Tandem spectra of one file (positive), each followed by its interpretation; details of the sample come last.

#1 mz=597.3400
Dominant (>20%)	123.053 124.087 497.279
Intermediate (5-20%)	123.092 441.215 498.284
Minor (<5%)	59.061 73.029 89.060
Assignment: Ion formula probably C28H54O11P+. Another ion of the same compound would help confirm this. Retention 328 s.

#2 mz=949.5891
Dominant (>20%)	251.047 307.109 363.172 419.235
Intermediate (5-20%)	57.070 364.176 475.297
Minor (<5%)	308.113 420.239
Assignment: Ion formula probably C56H87O8P2+. Confidence 0.68. Retention 328 s.
Structure candidates for C28H43O4P [2M+H]+, most likely first: bis(2,4-ditert-butylphenyl) hydrogen phosphate, CC(C)(C)c1ccc(OP(=O)(O)Oc2ccc(C(C)(C)C)cc2C(C)(C)C)c(C(C)(C)C)c1: 0.30; not listed: 0.70

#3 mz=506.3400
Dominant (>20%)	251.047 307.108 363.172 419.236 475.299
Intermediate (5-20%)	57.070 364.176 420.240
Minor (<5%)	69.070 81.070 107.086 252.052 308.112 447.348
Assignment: Mass differences fit CH5N to 475.299. Low-mass fragments fit 57.070 C4H9+. Formula candidates: C29H49NO4P+ 0.21. Retention 329 s.

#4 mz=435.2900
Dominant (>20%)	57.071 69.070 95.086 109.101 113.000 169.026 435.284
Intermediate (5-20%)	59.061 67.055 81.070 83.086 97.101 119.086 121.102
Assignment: Low-mass fragments fit 109.101 C8H13+, 95.086 C7H11+, 83.086 C6H11+, 81.070 C6H9+, 69.070 C5H9+, 67.055 C5H7+, 59.061 C2H7N2+, 57.071 C4H9+. Retention 332 s.

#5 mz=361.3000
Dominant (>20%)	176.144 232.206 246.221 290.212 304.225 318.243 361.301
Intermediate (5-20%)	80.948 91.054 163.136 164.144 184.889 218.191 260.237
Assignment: Low-mass fragments fit 91.054 C7H7+. Retention 334 s.

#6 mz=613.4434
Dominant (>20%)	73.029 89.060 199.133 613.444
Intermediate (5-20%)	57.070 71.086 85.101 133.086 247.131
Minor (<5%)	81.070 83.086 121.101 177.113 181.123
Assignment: Ion C36H62NaO6+, likely [M+Na]+ of C36H62O6; structure open. This scan alone may not settle the call. Confidence 0.71. Retention 339 s.

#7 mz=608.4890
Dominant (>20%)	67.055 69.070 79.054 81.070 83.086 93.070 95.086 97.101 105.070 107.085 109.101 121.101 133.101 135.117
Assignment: Ion formula probably C36H66NO6+. Another ion of the same compound would help confirm this. Confidence 0.56. Retention 342 s.

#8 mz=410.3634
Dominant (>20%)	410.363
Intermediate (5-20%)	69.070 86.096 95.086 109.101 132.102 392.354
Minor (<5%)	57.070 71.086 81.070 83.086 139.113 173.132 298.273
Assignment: Mass differences fit H2O to 392.354. A weak lead: FA 19:1 amide of leucine, C25H47NO3, [M+H]+. Confidence 0.62. Retention 348 s.

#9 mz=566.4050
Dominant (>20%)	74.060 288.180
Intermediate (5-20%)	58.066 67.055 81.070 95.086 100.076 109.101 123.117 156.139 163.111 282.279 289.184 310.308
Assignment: Low-mass fragments fit 156.139 C9H18NO+, 123.117 C9H15+, 109.101 C8H13+, 95.086 C7H11+, 81.070 C6H9+, 74.060 C3H8NO+, 67.055 C5H7+, 58.066 C3H8N+. Retention 351 s.

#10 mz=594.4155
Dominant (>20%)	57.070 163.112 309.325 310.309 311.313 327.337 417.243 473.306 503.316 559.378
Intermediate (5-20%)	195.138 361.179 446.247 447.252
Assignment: Mass differences fit H2O + NH3 to 559.378. Low-mass fragments fit 57.070 C4H9+. Retention 355 s.

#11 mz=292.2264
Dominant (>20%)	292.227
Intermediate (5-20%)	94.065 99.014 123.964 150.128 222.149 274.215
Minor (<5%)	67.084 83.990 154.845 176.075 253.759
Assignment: Mass differences fit H2O to 274.215. Ion formula probably C18H30NO2+. Retention 429 s.

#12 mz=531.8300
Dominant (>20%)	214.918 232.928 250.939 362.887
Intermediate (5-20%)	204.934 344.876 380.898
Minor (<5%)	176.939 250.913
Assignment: Likely inorganic or metal-containing ion. Confidence 0.80. Retention 505 s.

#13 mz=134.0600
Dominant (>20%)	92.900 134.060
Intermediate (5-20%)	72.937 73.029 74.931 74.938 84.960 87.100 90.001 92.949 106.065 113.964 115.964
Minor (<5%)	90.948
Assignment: Mass differences fit CO to 106.065. Ion formula probably C8H8NO+. Retention 553 s.

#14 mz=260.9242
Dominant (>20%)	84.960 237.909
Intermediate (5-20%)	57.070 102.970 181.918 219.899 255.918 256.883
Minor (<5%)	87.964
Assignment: Likely inorganic or metal-containing ion. Confidence 0.80. Retention 556 s.

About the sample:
Source given for the study: environmental samples
MS platform: Q Exactive
Preparation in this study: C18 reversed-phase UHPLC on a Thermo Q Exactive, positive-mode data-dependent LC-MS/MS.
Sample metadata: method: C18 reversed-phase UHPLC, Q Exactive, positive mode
Study: EMP 500 Metabolomics
